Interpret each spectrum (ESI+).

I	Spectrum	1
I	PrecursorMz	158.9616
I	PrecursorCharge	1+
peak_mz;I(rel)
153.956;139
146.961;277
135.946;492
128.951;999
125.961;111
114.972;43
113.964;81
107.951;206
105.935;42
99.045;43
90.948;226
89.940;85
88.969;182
Likely inorganic or metal-containing ion. Confidence 0.80. Eluted at 47 s.

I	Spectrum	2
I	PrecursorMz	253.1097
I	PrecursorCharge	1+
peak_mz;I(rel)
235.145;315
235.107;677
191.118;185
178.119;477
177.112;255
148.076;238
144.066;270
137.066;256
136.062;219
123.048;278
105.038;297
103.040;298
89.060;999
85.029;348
Fragments with one fitting formula: 103.040 C4H7O3+, 89.060 C4H9O2+, 85.029 C4H5O2+. Often a marker: 89.060 (polyethylene glycol unit); isomers are possible. No confident formula. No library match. Eluted at 49 s.

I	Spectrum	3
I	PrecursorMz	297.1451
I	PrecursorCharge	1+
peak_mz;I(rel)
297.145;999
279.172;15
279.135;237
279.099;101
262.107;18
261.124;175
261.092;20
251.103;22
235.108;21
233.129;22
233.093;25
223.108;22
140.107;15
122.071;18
C14H21N2O5+; most likely C14H20N2O5 as [M+H]+. No structure assigned. Confidence 0.76. Eluted at 55 s.
Annotated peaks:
- 140.107 C8H14NO+
- 223.108 C11H15N2O3+ (loss of C3H6O2)
- 233.093 C12H13N2O3+ (loss of C2H8O2)
- 233.129 C13H17N2O2+ (loss of CH2O2 + H2O)
- 235.108 C12H15N2O3+ (loss of C2H6O2)
- 251.103 C12H15N2O4+ (loss of C2H6O)
- 261.124 C14H17N2O3+ (loss of 2 H2O)
- 279.135 C14H19N2O4+ (loss of H2O)
- 297.145 precursor

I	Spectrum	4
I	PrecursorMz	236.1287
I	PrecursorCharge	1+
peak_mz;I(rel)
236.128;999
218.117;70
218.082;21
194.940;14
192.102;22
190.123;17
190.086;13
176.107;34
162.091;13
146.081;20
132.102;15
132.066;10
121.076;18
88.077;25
Composition C13H18NO3+; not identified further. This scan alone may not settle the call. Confidence 0.97. Eluted at 56 s.
Annotated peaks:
- 88.077 C4H10NO+
- 132.066 C5H10NO3+
- 132.102 C6H14NO2+
- 146.081 C6H12NO3+ (loss of C7H6)
- 176.107 C11H14NO+ (loss of C2H4O2)
- 190.086 C11H12NO2+ (loss of C2H6O)
- 190.123 C12H16NO+ (loss of CH2O2)
- 192.102 C11H14NO2+ (loss of C2H4O)
- 236.128 precursor

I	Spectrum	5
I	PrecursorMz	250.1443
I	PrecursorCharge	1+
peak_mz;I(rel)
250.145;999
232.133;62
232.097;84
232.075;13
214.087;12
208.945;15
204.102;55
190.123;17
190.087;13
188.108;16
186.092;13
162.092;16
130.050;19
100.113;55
Best ion formula, uncertain: C14H20NO3+. Confidence 0.85. Eluted at 56 s.
Annotated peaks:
- 100.113 C6H14N+
- 130.050 C5H8NO3+
- 162.092 C10H12NO+ (loss of C4H8O2)
- 186.092 C12H12NO+ (loss of C2H8O2)
- 188.108 C12H14NO+ (loss of C2H6O2)
- 190.087 C11H12NO2+ (loss of C3H8O)
- 190.123 C12H16NO+ (loss of C2H4O2)
- 204.102 C12H14NO2+ (loss of C2H6O)
- 250.145 precursor

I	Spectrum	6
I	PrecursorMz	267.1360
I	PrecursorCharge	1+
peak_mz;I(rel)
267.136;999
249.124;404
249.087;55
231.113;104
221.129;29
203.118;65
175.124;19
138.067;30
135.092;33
Fragments with one fitting formula: 135.092 C8H11N2+. No confident formula. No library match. Eluted at 57 s.

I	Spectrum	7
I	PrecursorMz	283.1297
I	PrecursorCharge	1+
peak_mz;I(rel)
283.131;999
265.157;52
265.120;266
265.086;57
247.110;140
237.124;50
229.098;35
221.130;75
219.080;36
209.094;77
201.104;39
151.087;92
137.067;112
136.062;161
C13H19N2O5+; most likely C13H18N2O5 as [M+H]+. No structure assigned. Confidence 0.72. Eluted at 57 s.
Annotated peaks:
- 136.062 C4H10NO4+
- 151.087 C8H11N2O+
- 201.104 C12H13N2O+ (loss of CH6O4)
- 209.094 C10H13N2O3+ (loss of C3H6O2)
- 221.130 C12H17N2O2+ (loss of CH2O3)
- 229.098 C13H13N2O2+ (loss of 3 H2O)
- 237.124 C12H17N2O3+ (loss of CH2O2)
- 247.110 C13H15N2O3+ (loss of 2 H2O)
- 265.120 C13H17N2O4+ (loss of H2O)
- 283.131 precursor

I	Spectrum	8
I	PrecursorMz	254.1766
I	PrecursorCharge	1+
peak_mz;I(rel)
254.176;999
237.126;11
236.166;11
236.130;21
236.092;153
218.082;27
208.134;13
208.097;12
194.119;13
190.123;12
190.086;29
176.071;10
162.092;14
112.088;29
No confident formula. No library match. Eluted at 57 s.

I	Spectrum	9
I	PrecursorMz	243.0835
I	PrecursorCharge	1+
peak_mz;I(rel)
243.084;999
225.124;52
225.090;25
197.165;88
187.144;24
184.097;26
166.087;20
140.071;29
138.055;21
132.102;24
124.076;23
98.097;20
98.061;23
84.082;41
No confident formula. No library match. Eluted at 59 s.

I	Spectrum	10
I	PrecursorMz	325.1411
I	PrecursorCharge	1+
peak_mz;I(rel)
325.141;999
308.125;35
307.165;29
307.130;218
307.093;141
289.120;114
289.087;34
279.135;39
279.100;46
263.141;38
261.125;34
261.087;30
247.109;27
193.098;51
Best ion formula, uncertain: C15H21N2O6+. This scan alone may not settle the call. Confidence 0.83. Eluted at 59 s.
Annotated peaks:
- 193.098 C10H13N2O2+
- 247.109 C13H15N2O3+ (loss of C2H6O3)
- 261.087 C13H13N2O4+ (loss of C2H8O2)
- 261.125 C14H17N2O3+ (loss of CH2O2 + H2O)
- 263.141 C14H19N2O3+ (loss of CH2O3)
- 279.100 C13H15N2O5+ (loss of C2H6O)
- 279.135 C14H19N2O4+ (loss of CH2O2)
- 289.120 C15H17N2O4+ (loss of 2 H2O)
- 307.130 C15H19N2O5+ (loss of H2O)
- 325.141 precursor

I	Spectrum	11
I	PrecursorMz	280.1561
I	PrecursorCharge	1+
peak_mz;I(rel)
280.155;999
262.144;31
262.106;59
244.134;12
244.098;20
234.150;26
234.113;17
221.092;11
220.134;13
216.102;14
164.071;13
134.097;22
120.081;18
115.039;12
Fragments with one fitting formula: 134.097 C9H12N+, 120.081 C8H10N+, 115.039 C5H7O3+. Often a marker: 120.081 (phenylalanine immonium); isomers are possible. No confident formula. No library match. Eluted at 60 s.

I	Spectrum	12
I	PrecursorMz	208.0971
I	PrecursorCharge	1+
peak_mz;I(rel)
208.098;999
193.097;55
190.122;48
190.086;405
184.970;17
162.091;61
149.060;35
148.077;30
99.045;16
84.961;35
C11H14NO3+; most likely C11H13NO3 as [M+H]+. No structure assigned. Confidence 0.75. Eluted at 61 s.
Annotated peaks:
- 99.045 C5H7O2+
- 148.077 C9H10NO+ (loss of C2H4O2)
- 149.060 C9H9O2+ (loss of C2H5NO)
- 162.091 C10H12NO+ (loss of CH2O2)
- 190.086 C11H12NO2+ (loss of H2O)
- 208.098 precursor

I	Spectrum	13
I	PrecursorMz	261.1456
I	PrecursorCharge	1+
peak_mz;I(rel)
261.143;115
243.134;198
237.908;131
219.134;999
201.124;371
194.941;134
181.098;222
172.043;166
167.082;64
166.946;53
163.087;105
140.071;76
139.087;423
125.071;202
C11H21N2O5+; most likely C11H20N2O5 as [M+H]+. No structure assigned. Confidence 0.78. Eluted at 62 s.
Structure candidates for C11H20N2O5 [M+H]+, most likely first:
- pochonicine, CC(=O)NCC1C(O)C(O)C2C(O)CC(CO)N12 11%
- none of these 89%
Annotated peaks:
- 125.071 C6H9N2O+
- 139.087 C7H11N2O+
- 140.071 C7H10NO2+
- 163.087 C9H11N2O+ (loss of C2H10O4)
- 167.082 C8H11N2O2+ (loss of C3H10O3)
- 181.098 C9H13N2O2+ (loss of C2H8O3)
- 201.124 C9H17N2O3+ (loss of C2H4O2)
- 219.134 C9H19N2O4+ (loss of C2H2O)
- 261.143 precursor

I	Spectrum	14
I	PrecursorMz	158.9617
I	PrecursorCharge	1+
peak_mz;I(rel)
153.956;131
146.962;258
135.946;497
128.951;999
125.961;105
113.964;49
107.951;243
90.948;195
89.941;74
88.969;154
Likely inorganic or metal-containing ion. Confidence 0.80. Eluted at 68 s.

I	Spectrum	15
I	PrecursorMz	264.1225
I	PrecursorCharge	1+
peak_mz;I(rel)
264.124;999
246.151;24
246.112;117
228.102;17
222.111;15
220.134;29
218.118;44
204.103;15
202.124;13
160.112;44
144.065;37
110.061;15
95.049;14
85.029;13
Best ion formula, uncertain: C14H18NO4+. This scan alone may not settle the call. Confidence 0.89. Eluted at 70 s.
Annotated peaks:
- 85.029 C4H5O2+
- 95.049 C6H7O+
- 110.061 C6H8NO+
- 160.112 C11H14N+
- 202.124 C13H16NO+ (loss of CH2O3)
- 204.103 C12H14NO2+ (loss of C2H4O2)
- 218.118 C13H16NO2+ (loss of CH2O2)
- 220.134 C13H18NO2+ (loss of CO2)
- 228.102 C14H14NO2+ (loss of 2 H2O)
- 264.124 precursor

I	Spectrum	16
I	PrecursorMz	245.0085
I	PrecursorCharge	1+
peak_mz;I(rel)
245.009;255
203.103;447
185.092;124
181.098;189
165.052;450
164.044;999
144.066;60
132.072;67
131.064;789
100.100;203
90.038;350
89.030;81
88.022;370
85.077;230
Losses from the precursor: SO3 to 165.052. No confident formula. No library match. Eluted at 72 s.

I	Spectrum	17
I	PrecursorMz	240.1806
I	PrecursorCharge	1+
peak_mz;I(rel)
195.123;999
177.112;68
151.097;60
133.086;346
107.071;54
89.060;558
Likely 3,6,9,12-Tetraoxatetradecan-1-ol, CCOCCOCCOCCOCCO (C10H22O5, [M+NH4]+). Likely class: Organooxygen compounds. Confidence 0.73. Eluted at 81 s.
Structure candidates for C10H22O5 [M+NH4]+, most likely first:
- 3,6,9,12-Tetraoxatetradecan-1-ol, CCOCCOCCOCCOCCO 73%
- none of these 27%
Annotated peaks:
- 89.060 C4H9O2+
- 107.071 C4H11O3+
- 151.097 C6H15O4+ (loss of C4H11NO)
- 177.112 C8H17O4+ (loss of C2H9NO)
- 195.123 C8H19O5+ (loss of C2H7N)

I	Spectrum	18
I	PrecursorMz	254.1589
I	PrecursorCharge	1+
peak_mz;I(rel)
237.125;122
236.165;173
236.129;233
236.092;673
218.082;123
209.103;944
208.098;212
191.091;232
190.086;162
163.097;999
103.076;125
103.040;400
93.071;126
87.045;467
C10H24NO6+; most likely C10H20O6 as [M+NH4]+. No structure assigned. Confidence 0.77. Eluted at 83 s.
Annotated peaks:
- 87.045 C4H7O2+
- 93.071 C7H9+
- 103.040 C4H7O3+
- 103.076 C5H11O2+
- 163.097 C7H15O4+ (loss of C3H9NO2)
- 191.091 C8H15O5+ (loss of C2H9NO)
- 209.103 C8H17O6+ (loss of C2H7N)

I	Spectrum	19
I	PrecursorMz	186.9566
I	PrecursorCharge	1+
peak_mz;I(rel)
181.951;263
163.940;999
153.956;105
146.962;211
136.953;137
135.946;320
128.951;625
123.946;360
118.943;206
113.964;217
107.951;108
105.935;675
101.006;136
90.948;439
Likely inorganic or metal-containing ion. Confidence 0.80. Eluted at 85 s.

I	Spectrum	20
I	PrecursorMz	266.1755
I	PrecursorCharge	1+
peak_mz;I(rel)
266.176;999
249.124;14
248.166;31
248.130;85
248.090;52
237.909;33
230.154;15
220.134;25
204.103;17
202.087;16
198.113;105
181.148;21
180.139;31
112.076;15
Composition C15H24NO3+; not identified further. This scan alone may not settle the call. Confidence 0.91. Eluted at 87 s.
Annotated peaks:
- 112.076 C6H10NO+
- 180.139 C11H18NO+ (loss of C4H6O2)
- 198.113 C10H16NO3+ (loss of C5H8)
- 204.103 C12H14NO2+ (loss of C3H10O)
- 220.134 C13H18NO2+ (loss of C2H6O)
- 248.166 C15H22NO2+ (loss of H2O)
- 266.176 precursor

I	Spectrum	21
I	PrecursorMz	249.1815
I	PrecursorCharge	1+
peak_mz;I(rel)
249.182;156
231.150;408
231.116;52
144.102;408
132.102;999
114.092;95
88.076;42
C11H25N2O4+; most likely C11H24N2O4 as [M+H]+. No structure assigned. Confidence 0.88. Eluted at 91 s.
Structure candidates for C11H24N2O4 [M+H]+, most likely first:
- CC(C)C(N)C(=O)OCCN(CCO)CCO (in silico) 10%
- none of these 90%
Annotated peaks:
- 88.076 C4H10NO+
- 114.092 C6H12NO+
- 132.102 C6H14NO2+
- 144.102 C7H14NO2+
- 249.182 precursor

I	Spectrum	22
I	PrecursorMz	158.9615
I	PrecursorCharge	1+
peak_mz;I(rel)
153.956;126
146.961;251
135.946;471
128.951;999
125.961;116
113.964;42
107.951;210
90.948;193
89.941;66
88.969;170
Likely inorganic or metal-containing ion. Confidence 0.80. Eluted at 94 s.

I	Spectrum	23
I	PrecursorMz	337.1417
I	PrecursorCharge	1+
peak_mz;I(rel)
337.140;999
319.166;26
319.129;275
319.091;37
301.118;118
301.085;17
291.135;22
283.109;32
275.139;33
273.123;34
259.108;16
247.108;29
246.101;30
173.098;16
C16H21N2O6+; most likely C16H20N2O6 as [M+H]+. No structure assigned. Eluted at 95 s.

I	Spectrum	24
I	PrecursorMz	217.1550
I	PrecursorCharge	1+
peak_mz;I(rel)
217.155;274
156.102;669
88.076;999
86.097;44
C10H21N2O3+; most likely C10H20N2O3 as [M+H]+. No structure assigned. Confidence 0.89. Eluted at 98 s.
Annotated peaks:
- 86.097 C5H12N+
- 88.076 C4H10NO+
- 156.102 C8H14NO2+ (loss of C2H7NO)
- 217.155 precursor

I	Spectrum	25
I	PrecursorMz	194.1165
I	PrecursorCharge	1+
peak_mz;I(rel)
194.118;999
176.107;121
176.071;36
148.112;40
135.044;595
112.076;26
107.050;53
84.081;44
C11H16NO2+; most likely C11H15NO2 as [M+H]+. No structure assigned. Confidence 0.84. Eluted at 107 s.
Structure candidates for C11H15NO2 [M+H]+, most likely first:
- 2-phenyl-2-(propylamino)acetic acid, CCCNC(C(=O)O)c1ccccc1 14%
- 2-phenyl-2-(trimethylazaniumyl)acetate, C[N+](C)(C)C(C(=O)[O-])c1ccccc1 7%
- none of these 79%
Annotated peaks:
- 84.081 C5H10N+
- 107.050 C7H7O+ (loss of C4H9NO)
- 112.076 C6H10NO+ (loss of C5H6O)
- 135.044 C8H7O2+ (loss of C3H9N)
- 148.112 C10H14N+ (loss of CH2O2)
- 176.107 C11H14NO+ (loss of H2O)
- 194.118 precursor

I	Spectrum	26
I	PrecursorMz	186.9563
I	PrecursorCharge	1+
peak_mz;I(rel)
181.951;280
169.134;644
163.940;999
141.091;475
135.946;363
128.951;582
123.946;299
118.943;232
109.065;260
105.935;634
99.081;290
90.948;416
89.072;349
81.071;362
Likely inorganic or metal-containing ion. Confidence 0.80. Eluted at 125 s.

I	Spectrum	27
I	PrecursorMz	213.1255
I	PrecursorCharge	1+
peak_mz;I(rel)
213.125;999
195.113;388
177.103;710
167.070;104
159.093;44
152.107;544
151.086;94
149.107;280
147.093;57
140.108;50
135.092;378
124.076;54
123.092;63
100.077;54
Fragments with one fitting formula: 159.093 C10H11N2+, 149.107 C9H13N2+, 147.093 C9H11N2+, 140.108 C8H14NO+, 135.092 C8H11N2+, 124.076 C7H10NO+, 123.092 C7H11N2+, 100.077 C5H10NO+. No confident formula. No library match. Eluted at 136 s.

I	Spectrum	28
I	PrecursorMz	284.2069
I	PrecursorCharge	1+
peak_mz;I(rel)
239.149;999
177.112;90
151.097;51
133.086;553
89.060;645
Tentatively 3,6,9,12,15-Pentaoxaheptadecan-1-ol, CCOCCOCCOCCOCCOCCO (C12H26O6, [M+NH4]+). Likely class: Organooxygen compounds. Confidence 0.55. Eluted at 139 s.
Structure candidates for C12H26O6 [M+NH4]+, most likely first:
- 3,6,9,12,15-Pentaoxaheptadecan-1-ol, CCOCCOCCOCCOCCOCCO 55%
- none of these 45%
Annotated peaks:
- 89.060 C4H9O2+
- 133.086 C6H13O3+
- 151.097 C6H15O4+
- 239.149 C10H23O6+ (loss of C2H7N)

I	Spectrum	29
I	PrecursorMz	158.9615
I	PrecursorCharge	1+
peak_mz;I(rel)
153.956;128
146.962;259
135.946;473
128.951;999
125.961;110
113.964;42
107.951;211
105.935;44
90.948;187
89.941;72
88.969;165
Likely inorganic or metal-containing ion. Confidence 0.80. Eluted at 139 s.

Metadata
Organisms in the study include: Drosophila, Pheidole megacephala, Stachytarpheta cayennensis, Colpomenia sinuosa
Instrument: Q Exactive
Run details: material: seawater dissolved organic matter; latitude and longitude as deposited: 21.64 N, 158.07 W; method: C18 reverse phase, positive mode, Q Exactive; extract: methanol (100%)
Project: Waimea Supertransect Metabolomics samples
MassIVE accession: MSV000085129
